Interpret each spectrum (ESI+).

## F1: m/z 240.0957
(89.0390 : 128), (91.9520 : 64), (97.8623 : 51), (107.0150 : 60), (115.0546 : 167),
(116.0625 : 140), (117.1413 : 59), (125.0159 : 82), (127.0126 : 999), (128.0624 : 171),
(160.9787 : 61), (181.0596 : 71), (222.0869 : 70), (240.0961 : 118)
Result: The ion is C13H17ClNO+. The selected precursor is its M+2 isotope peak. RT 29.1 min. Energy setting: 53.

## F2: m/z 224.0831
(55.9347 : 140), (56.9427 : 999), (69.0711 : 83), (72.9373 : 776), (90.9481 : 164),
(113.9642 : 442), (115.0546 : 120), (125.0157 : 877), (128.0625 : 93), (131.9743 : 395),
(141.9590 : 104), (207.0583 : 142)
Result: Mass differences fit NH3 to 207.0583. RT 29.1 min. Energy setting: 53.

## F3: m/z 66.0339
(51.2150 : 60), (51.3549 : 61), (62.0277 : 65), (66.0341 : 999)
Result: Best ion formula, uncertain: C4H4N+. This ion alone may not settle the call. RT 29.0 min. Energy setting: 53.

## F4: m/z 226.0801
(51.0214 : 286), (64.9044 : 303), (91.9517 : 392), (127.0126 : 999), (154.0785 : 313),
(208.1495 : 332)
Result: The ion is C12H15ClNO+. The selected precursor is its M+2 isotope peak. RT 29.1 min. Energy setting: 53.

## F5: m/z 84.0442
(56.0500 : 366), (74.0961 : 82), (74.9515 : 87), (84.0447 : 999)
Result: Mass differences fit CO to 56.0500. Likely formula C4H5NO ([M+H]+, ion C4H6NO+). The spectrum may be mixed. RT 29.0 min. Energy setting: 53.

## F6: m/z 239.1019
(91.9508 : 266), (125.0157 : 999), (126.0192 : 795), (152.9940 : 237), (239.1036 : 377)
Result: Best ion formula, uncertain: C11H15N2O4+. This scan alone may not settle the call. RT 29.1 min. Energy setting: 53.

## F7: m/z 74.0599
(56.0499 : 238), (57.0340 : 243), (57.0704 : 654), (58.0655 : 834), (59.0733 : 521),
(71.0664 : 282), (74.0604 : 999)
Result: Main product ions: 57.0340 C3H5O+, 56.0499 C3H6N+. Likely formula C3H7NO ([M+H]+, ion C3H8NO+). The spectrum may be mixed. RT 29.0 min. Energy setting: 53.

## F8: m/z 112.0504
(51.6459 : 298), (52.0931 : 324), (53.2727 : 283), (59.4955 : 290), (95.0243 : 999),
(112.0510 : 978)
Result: Mass differences fit NH3 to 95.0243. The ion is C4H6N3O+. This scan alone may not settle the call. RT 29.1 min. Energy setting: 53.

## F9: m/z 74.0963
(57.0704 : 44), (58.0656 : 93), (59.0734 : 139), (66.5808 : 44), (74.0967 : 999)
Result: Mass differences fit NH3 to 57.0704. Peaks explained: 58.0656 C3H8N+, 57.0704 C4H9+. The ion is C4H12N+. Class: Organonitrogen compounds. RT 29.1 min. Energy setting: 53.
Candidates, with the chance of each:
  Tetramethylammonium, C[N+](C)(C)C as [M]+ 0.30
  N,N-Dimethylethylamine, CCN(C)C as [M+H]+ 0.09
  something else 0.61

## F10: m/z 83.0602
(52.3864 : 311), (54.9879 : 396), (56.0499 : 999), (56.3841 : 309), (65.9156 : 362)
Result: Mass differences fit HCN to 56.0499. Likely formula C4H6N2 ([M+H]+, ion C4H7N2+). Some main peaks are unassigned, so the spectrum may be mixed. RT 29.1 min. Energy setting: 53.

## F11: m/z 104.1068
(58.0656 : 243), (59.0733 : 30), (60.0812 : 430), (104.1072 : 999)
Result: Mass differences fit C2H6O to 58.0656. [M]+ of C5H14NO; best candidate, uncertain: Choline, C[N+](C)(C)CCO. Class: Organonitrogen compounds. RT 29.2 min. Energy setting: 53.
Candidates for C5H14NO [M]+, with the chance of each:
  Choline, C[N+](C)(C)CCO 0.67
  something else 0.33

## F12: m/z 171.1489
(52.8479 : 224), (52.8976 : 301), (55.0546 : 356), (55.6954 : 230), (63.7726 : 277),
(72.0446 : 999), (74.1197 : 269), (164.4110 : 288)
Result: Main product ions: 72.0446 C3H6NO+, 55.0546 C4H7+. Likely formula C9H18N2O ([M+H]+, ion C9H19N2O+). Some main peaks are unassigned, so the spectrum may be mixed. RT 29.0 min. Energy setting: 53.

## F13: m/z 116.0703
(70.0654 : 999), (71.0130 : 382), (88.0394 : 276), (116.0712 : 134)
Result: Mass differences fit C2H4 to 88.0394, C2H7N to 71.0130, CH2O2 to 70.0654. Assigned ions: 88.0394 C3H6NO2+, 71.0130 C3H3O2+, 70.0654 C4H8N+. [M+H]+ of C5H9NO2; best candidate, uncertain: Proline, O=C(O)C1CCCN1. Class: Carboxylic acids and derivatives. RT 29.2 min. Energy setting: 53.
Candidates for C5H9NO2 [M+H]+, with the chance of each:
  Proline, O=C(O)C1CCCN1 0.59
  something else 0.41

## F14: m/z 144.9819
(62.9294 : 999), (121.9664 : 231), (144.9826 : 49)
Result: Likely inorganic or metal-containing ion. This scan alone may not settle the call. RT 29.1 min. Energy setting: 53.

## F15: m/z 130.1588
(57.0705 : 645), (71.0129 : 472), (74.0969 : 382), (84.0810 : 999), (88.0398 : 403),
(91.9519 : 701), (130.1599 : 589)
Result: Mass differences fit C4H8 to 74.0969. Assigned ions: 74.0969 C4H12N+, 57.0705 C4H9+. Best ion formula, uncertain: C8H20N+. Some main peaks are unassigned, so the spectrum may be mixed. The spectrum may be mixed. RT 29.1 min. Energy setting: 53.

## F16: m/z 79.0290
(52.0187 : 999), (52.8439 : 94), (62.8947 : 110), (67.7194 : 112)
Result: Mass differences fit HCN to 52.0187. Likely formula C4H2N2 ([M+H]+, ion C4H3N2+). RT 29.1 min. Energy setting: 53.

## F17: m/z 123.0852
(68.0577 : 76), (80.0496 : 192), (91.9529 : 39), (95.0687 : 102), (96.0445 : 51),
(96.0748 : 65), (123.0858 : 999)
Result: Mass differences fit HCN to 96.0748. RT 29.1 min. Energy setting: 53.

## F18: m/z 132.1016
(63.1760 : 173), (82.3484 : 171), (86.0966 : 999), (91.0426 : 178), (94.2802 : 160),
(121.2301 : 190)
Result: Mass differences fit CH2O2 to 86.0966. Likely formula C6H13NO2 ([M+H]+, ion C6H14NO2+). Class: Carboxylic acids and derivatives. This scan alone may not settle the call. RT 29.2 min. Energy setting: 53.
Candidates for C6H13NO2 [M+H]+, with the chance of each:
  Isoleucine, CCC(C)C(N)C(=O)O 0.25
  Leucine, CC(C)CC(N)C(=O)O 0.05
  something else 0.70

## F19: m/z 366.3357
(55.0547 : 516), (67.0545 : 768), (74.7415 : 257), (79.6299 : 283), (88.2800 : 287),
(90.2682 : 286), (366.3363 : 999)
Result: The ion is C23H44NO2+. This scan alone may not settle the call. RT 29.1 min. Energy setting: 53.

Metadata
Source: Rattus norvegicus
MS platform: Thermo Q Exactive Orbitrap
Run details: time: 3 weeks treatment; material: serum; health: control (group housed); treatment: vehicle (saline); chromatography: HILIC; SeQuant ZIC-HILIC (150 x 2.1mm,5um); group: Control
Data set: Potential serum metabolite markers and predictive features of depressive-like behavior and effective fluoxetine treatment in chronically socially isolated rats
